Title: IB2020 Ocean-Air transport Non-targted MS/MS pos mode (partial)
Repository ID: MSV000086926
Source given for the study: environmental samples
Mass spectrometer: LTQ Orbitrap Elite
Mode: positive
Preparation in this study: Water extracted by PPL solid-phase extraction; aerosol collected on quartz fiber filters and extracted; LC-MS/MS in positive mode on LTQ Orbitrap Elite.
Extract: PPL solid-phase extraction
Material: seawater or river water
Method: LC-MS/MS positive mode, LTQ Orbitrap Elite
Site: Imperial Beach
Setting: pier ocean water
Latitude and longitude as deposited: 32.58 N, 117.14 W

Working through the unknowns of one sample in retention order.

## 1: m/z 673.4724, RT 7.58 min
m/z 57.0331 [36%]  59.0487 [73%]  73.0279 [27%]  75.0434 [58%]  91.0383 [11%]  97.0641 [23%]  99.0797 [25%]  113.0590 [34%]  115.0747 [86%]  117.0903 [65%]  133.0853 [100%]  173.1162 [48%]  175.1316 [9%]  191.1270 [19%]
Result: Likely formula C33H68O13 ([M+H]+, ion C33H69O13+).
Peaks:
- 57.0331: C3H5O+
- 59.0487: C3H7O+
- 73.0279: C3H5O2+
- 75.0434: C3H7O2+
- 91.0383: C3H7O3+
- 97.0641: C6H9O+
- 99.0797: C6H11O+
- 113.0590: C6H9O2+
- 115.0747: C6H11O2+
- 117.0903: C6H13O2+
- 133.0853: C6H13O3+
- 173.1162: C9H17O3+
- 175.1316: C9H19O3+
- 191.1270: C9H19O4+
Possible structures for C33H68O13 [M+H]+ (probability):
- CC(COCC(C)OC(C)COCC(C)OC(C)CO)OCC(O)COCC(C)OCC(C)OC(C)COCC(C)OC(C)CO 0.18
- CC(O)COC(C)COC(C)COC(C)COC(C)COC(C)COC(C)COC(C)COC(C)COC(C)COCC(O)CO (in silico) 0.04
- CC(CO)OCC(C)OCC(C)OCC(C)OCC(C)OCC(C)OCC(C)OCC(C)OCC(C)OCC(C)OCC(O)CO (in silico) 0.04
- something else 0.74

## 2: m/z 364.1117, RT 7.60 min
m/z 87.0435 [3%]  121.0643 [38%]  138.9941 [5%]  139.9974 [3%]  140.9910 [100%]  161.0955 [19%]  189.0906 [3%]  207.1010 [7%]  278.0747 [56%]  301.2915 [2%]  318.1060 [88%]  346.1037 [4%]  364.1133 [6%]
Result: Best ion formula, uncertain: C19H21ClNO4+. What was isolated is the M+2 isotope of that ion.

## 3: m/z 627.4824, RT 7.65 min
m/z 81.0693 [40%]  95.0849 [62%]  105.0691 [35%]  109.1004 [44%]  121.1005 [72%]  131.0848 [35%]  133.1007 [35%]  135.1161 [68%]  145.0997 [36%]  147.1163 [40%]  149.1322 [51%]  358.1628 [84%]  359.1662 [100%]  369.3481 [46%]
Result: Likely formula C36H66O8 ([M+H]+, ion C36H67O8+). This scan alone may not settle the call.
Peaks:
- 81.0693: C6H9+
- 95.0849: C7H11+
- 105.0691: C8H9+
- 109.1004: C8H13+
- 121.1005: C9H13+
- 131.0848: C10H11+
- 133.1007: C10H13+
- 135.1161: C10H15+
- 145.0997: C11H13+
- 147.1163: C11H15+
- 149.1322: C11H17+

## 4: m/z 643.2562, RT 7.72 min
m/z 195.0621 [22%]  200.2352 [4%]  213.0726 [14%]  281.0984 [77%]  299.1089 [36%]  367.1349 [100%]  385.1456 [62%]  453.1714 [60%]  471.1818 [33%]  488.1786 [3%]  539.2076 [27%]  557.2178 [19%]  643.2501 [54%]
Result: Tentative formulas, best first: C28H44NaO15+ 0.25.

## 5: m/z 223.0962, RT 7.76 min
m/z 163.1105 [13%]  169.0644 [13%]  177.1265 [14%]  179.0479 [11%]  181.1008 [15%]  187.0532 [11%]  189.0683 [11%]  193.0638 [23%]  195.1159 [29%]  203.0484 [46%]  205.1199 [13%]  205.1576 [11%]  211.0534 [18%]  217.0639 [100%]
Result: The ion is C12H15O4+. This scan alone may not settle the call.

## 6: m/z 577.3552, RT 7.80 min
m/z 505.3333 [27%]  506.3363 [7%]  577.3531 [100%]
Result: [M+Na]+ of C27H54O11; best candidate, uncertain: CCCCCCCCOCCOCCOCCOCCOCCOCCOCCOCCOCCC(=O)O.
Possible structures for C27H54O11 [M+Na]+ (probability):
- CCCCCCCCOCCOCCOCCOCCOCCOCCOCCOCCOCCC(=O)O 0.51
- something else 0.49

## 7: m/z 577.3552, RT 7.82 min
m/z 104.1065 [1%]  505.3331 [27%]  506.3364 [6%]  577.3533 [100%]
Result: [M+Na]+ of C27H54O11; best candidate, uncertain: CCCCCCCCOCCOCCOCCOCCOCCOCCOCCOCCOCCC(=O)O.
Possible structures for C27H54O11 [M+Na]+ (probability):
- CCCCCCCCOCCOCCOCCOCCOCCOCCOCCOCCOCCC(=O)O 0.51
- something else 0.49

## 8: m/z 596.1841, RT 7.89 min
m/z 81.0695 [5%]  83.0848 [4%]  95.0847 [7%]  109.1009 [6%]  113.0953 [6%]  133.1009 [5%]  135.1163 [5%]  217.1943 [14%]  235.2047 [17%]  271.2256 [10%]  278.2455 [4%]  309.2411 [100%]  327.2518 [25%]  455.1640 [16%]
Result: Losses from the precursor: C2H8NO4P to 455.1640. Small ions: 135.1163 C10H15+, 133.1009 C10H13+, 113.0953 C7H13O+, 109.1009 C8H13+, 95.0847 C7H11+, 81.0695 C6H9+.

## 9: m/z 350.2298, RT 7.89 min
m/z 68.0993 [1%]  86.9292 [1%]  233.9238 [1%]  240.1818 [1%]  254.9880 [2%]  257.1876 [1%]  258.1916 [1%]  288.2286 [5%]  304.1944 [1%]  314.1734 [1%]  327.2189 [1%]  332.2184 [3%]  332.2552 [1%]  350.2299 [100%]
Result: Best ion formula, uncertain: C18H33NNaO4+.

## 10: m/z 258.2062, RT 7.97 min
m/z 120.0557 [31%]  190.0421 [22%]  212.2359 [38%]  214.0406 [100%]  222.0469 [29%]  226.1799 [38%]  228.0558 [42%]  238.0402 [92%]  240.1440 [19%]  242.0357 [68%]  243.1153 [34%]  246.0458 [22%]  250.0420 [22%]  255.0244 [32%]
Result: Best ion formula, uncertain: C14H28NO3+. This scan alone may not settle the call.

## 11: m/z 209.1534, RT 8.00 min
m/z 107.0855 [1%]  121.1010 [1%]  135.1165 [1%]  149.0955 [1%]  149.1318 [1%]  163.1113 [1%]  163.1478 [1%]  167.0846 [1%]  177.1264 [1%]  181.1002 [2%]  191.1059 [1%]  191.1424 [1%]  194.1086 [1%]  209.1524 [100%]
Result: The ion is C13H21O2+.
Peaks:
- 107.0855: C8H11+
- 121.1010: C9H13+ loss of C4H8O2
- 135.1165: C10H15+ loss of C3H6O2
- 149.0955: C10H13O+ loss of C3H8O
- 149.1318: C11H17+ loss of C2H4O2
- 163.1113: C11H15O+ loss of C2H6O
- 163.1478: C12H19+ loss of CH2O2
- 177.1264: C12H17O+ loss of CH4O
- 191.1424: C13H19O+ loss of H2O
- 209.1524: C13H21O2+ (precursor)

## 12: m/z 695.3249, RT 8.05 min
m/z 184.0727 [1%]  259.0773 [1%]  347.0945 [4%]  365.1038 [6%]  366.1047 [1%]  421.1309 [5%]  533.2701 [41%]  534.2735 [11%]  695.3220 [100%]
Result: Best ion formula, uncertain: C33H52NaO14+.
Peaks:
- 365.1038: C12H22NaO11+
- 533.2701: C27H42NaO9+
- 695.3220: C33H52NaO14+ (precursor)

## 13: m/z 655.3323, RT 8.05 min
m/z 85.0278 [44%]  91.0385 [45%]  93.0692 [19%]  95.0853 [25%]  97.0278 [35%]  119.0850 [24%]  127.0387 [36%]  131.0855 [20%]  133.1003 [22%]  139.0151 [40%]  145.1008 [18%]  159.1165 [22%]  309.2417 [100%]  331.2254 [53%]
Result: Best ion formula, uncertain: C33H51O13+.
Peaks:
- 85.0278: C4H5O2+
- 91.0385: C3H7O3+
- 93.0692: C7H9+
- 95.0853: C7H11+
- 97.0278: C5H5O2+
- 119.0850: C9H11+
- 127.0387: C6H7O3+
- 131.0855: C10H11+
- 133.1003: C10H13+
- 145.1008: C11H13+
- 159.1165: C12H15+
- 309.2417: C19H33O3+
- 331.2254: C21H31O3+

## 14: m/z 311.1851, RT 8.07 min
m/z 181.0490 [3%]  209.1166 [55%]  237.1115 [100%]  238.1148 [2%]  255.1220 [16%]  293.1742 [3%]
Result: Likely formula C17H26O5 ([M+H]+, ion C17H27O5+).
Peaks:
- 209.1166: C12H17O3+
- 237.1115: C13H17O4+ loss of C4H10O
- 255.1220: C13H19O5+ loss of C4H8

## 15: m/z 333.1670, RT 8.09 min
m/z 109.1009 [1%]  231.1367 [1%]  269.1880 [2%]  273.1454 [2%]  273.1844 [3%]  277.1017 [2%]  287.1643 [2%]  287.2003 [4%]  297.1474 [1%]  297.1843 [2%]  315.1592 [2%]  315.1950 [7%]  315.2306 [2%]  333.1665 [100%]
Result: Best ion formula, uncertain: C17H26NaO5+. This ion alone may not settle the call.

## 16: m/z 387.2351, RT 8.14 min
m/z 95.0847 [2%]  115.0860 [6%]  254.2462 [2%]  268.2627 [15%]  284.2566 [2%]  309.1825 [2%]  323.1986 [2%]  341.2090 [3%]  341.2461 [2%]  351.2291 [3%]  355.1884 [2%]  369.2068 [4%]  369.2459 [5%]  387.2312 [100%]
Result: Small ions: 115.0860 C5H11N2O+, 95.0847 C7H11+.

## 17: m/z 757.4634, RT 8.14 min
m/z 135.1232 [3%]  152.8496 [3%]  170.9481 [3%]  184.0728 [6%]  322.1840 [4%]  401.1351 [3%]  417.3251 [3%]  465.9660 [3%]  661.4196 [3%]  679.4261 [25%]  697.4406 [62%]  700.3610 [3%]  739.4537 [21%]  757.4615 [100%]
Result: Likely formula C42H64N2O10 ([M+H]+, ion C42H65N2O10+).
Peaks:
- 322.1840: C14H28NO7+
- 417.3251: C29H41N2+
- 661.4196: C40H57N2O6+ loss of C2H8O4
- 679.4261: C37H61NO10+•
- 697.4406: C40H61N2O8+ loss of C2H4O2
- 757.4615: C42H65N2O10+ (precursor)
Possible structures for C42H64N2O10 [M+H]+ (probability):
- CNCCNCC1(O)C2OC(=O)C=C2C2C(CC3(O)C2(C)CCC2C3(O)CC3CC(C(C)C4CCCC4)CCC4C(O)CCC2(C=O)C34OC(C)=O)C1O (in silico) 0.05
- CNCCNCC1(O)C2OC(=O)C=C2C2C(CC3(OC(C)=O)C2(C)CCC2C3(O)CC3CC(C(C)C4CCCC4)CCC4C(O)CCC2(C=O)C34O)C1O (in silico) 0.03
- CNCCNCC1(O)C2OC(=O)C=C2C2C(CC3(O)C2(C)CCC2C3(O)CC3CC(C(C)C4CCCC4)CCC4C(OC(C)=O)CCC2(C=O)C34O)C1O (in silico) 0.03
- something else 0.89

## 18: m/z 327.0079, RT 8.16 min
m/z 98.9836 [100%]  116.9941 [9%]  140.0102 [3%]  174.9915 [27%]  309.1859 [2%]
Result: Best ion formula, uncertain: C9H19Cl3O4P+.
Possible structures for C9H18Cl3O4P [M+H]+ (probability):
- Tris(1-chloro-2-propyl)phosphate, CC(CCl)OP(=O)(OC(C)CCl)OC(C)CCl 0.30
- Tris(2-chloropropyl) phosphate, CC(Cl)COP(=O)(OCC(C)Cl)OCC(C)Cl 0.04
- something else 0.66

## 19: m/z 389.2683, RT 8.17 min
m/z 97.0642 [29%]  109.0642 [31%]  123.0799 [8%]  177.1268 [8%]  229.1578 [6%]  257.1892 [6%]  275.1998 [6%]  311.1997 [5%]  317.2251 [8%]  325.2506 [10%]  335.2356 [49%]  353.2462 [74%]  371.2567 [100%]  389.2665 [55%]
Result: Tentatively 12beta-Hydroxy-3-oxochol-4-en-24-oic Acid, CC(CCC(=O)O)C1CCC2C3CCC4=CC(=O)CCC4(C)C3CC(O)C12C or a related isomer (C24H36O4, [M+H]+).
Peaks:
- 97.0642: C6H9O+
- 109.0642: C7H9O+
- 123.0799: C8H11O+
- 177.1268: C12H17O+
- 229.1578: C16H21O+
- 257.1892: C18H25O+
- 275.1998: C18H27O2+
- 311.1997: C21H27O2+ loss of C3H10O2
- 317.2251: C24H29+ loss of H8O4
- 325.2506: C23H33O+ loss of CH2O2 + H2O
- 335.2356: C24H31O+ loss of 3 H2O
- 353.2462: C24H33O2+ loss of 2 H2O
- 371.2567: C24H35O3+ loss of H2O
- 389.2665: C24H37O4+ (precursor)
Possible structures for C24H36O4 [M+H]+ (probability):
- 12beta-Hydroxy-3-oxochol-4-en-24-oic Acid, CC(CCC(=O)O)C1CCC2C3CCC4=CC(=O)CCC4(C)C3CC(O)C12C 0.34
- 6beta-Hydroxy-3-oxochol-4-en-24-oic Acid, CC(CCC(=O)O)C1CCC2C3CC(O)C4=CC(=O)CCC4(C)C3CCC12C 0.05
- something else 0.61

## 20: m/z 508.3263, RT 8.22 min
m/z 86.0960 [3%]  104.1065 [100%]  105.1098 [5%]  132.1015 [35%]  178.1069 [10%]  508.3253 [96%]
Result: [M+H]+ of C28H45NO7; probably CCC=CCC=CCC=CCC=CCC=CCC(=O)OCC(O)COC(OCC[N+](C)(C)C)C(=O)[O-] or a near isomer.
Peaks:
- 104.1065: C5H14NO+
- 132.1015: C6H14NO2+
- 178.1069: C7H16NO4+
- 508.3253: C28H46NO7+ (precursor)
Possible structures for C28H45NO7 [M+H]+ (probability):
- CCC=CCC=CCC=CCC=CCC=CCC(=O)OCC(O)COC(OCC[N+](C)(C)C)C(=O)[O-] 0.71
- something else 0.29

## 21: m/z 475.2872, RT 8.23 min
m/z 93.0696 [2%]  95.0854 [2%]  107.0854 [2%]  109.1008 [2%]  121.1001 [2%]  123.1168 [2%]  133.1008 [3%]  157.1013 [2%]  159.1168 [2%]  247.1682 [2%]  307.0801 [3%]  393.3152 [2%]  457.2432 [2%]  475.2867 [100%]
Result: [M+Na]+ of C22H44O9; best candidate, uncertain: CCCCCCCC(=O)OCCOCCOCCOCCOCCOCCOCCO. This ion alone may not settle the call.
Peaks:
- 93.0696: C7H9+
- 95.0854: C7H11+
- 107.0854: C8H11+
- 109.1008: C8H13+
- 121.1001: C9H13+
- 123.1168: C9H15+
- 133.1008: C10H13+
- 157.1013: C12H13+
- 159.1168: C12H15+
- 247.1682: C16H23O2+
- 475.2867: C22H44NaO9+ (precursor)

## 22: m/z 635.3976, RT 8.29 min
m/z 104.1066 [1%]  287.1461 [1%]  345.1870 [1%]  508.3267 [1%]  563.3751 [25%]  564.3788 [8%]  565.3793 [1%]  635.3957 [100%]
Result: Likely formula C30H60O12 ([M+Na]+, ion C30H60NaO12+). This ion alone may not settle the call.

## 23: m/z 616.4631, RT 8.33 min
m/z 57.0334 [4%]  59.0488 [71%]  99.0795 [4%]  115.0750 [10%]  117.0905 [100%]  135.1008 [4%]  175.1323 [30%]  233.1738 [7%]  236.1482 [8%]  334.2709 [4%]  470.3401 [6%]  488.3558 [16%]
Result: Likely PPG (10), CC(O)COC(C)COC(C)COC(C)COC(C)COC(C)COC(C)COC(C)COC(C)COC(C)CO (C30H62O11, [M+NH4]+).
Peaks:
- 57.0334: C3H5O+
- 59.0488: C3H7O+
- 115.0750: C6H11O2+
- 117.0905: C6H13O2+
- 175.1323: C9H19O3+
- 233.1738: C12H25O4+
- 236.1482: C10H22NO5+
Possible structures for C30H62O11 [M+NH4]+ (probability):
- PPG (10), CC(O)COC(C)COC(C)COC(C)COC(C)COC(C)COC(C)COC(C)COC(C)COC(C)CO 0.87
- CC(O)COC(C)COC(C)COC(C)COC(C)COCC(C)OCC(C)OCC(C)OCC(C)OCC(C)O 0.04
- something else 0.09

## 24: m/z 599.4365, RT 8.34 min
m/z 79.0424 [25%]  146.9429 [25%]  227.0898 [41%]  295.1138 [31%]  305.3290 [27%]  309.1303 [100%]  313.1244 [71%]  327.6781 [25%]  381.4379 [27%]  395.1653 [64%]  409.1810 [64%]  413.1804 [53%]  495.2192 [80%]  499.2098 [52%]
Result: The ion is C30H63O11+. This scan alone may not settle the call.

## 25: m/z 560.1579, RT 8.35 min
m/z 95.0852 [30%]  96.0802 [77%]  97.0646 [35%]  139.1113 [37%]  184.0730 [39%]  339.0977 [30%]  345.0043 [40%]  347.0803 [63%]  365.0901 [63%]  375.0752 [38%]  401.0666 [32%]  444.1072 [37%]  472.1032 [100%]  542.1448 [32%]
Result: Tentative formulas, best first: C27H30NO10S+ 0.34. Losses from the precursor: H2O to 542.1448. Small ions: 139.1113 C9H15O+, 97.0646 C6H9O+, 96.0802 C6H10N+, 95.0852 C7H11+.

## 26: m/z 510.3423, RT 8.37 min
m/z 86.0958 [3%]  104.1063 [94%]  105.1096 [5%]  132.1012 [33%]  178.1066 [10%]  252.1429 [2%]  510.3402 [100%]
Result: [M+H]+ of C28H47NO7; probably LDGCC 18:4, CCC=CCC=CCC=CCC=CCCCCC(=O)OCC(O)COC(OCC[N+](C)(C)C)C(=O)[O-] or a near isomer. Likely class: Fatty Acyls.
Peaks:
- 104.1063: C5H14NO+
- 132.1012: C6H14NO2+
- 178.1066: C7H16NO4+
- 510.3402: C28H48NO7+ (precursor)
Possible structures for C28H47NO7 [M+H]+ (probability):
- LDGCC 18:4, CCC=CCC=CCC=CCC=CCCCCC(=O)OCC(O)COC(OCC[N+](C)(C)C)C(=O)[O-] 0.77
- something else 0.23

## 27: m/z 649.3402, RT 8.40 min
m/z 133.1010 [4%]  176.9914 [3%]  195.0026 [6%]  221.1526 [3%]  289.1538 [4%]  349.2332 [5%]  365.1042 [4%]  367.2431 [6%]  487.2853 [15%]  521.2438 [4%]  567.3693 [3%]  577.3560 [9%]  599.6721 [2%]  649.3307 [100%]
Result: Losses from the precursor: C6H10O5 to 487.2853. Small ions: 133.1010 C10H13+.

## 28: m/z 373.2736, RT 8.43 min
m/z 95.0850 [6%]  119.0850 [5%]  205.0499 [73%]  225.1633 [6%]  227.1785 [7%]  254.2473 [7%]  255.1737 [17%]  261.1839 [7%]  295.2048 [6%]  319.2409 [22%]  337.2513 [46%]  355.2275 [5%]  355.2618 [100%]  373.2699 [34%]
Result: [M+H-2H2O]+ of C24H40O5; probably cholic acid, CC(CCC(=O)O)C1CCC2C3C(O)CC4CC(O)CCC4(C)C3CC(O)C12C or a near isomer.
Peaks:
- 95.0850: C7H11+
- 119.0850: C9H11+
- 225.1633: C17H21+
- 227.1785: C17H23+
- 255.1737: C18H23O+
- 261.1839: C17H25O2+
- 295.2048: C21H27O+ loss of C3H10O2
- 319.2409: C24H31+ loss of 3 H2O
- 337.2513: C24H33O+ loss of 2 H2O
- 355.2618: C24H35O2+ loss of H2O
- 373.2699: C24H37O3+ (precursor)
Possible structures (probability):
- cholic acid, CC(CCC(=O)O)C1CCC2C3C(O)CC4CC(O)CCC4(C)C3CC(O)C12C as [M+H-2H2O]+ 0.46
- Apocholic acid, CC(CCC(=O)O)C1CCC2=C3CCC4CC(O)CCC4(C)C3CC(O)C21C as [M+H-H2O]+ 0.17
- something else 0.37

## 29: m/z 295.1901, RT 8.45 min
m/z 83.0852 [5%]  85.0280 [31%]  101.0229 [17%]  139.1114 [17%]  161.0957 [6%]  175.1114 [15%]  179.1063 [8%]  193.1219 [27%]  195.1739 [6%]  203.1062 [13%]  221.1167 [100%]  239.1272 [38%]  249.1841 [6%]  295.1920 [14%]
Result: Likely formula C17H26O4 ([M+H]+, ion C17H27O4+).
Peaks:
- 83.0852: C6H11+
- 85.0280: C4H5O2+
- 101.0229: C4H5O3+
- 139.1114: C9H15O+
- 161.0957: C11H13O+
- 175.1114: C12H15O+
- 179.1063: C11H15O2+
- 193.1219: C12H17O2+
- 195.1739: C13H23O+
- 221.1167: C13H17O3+ loss of C4H10O
- 239.1272: C13H19O4+ loss of C4H8
- 249.1841: C16H25O2+ loss of CH2O2
- 295.1920: C17H27O4+ (precursor)
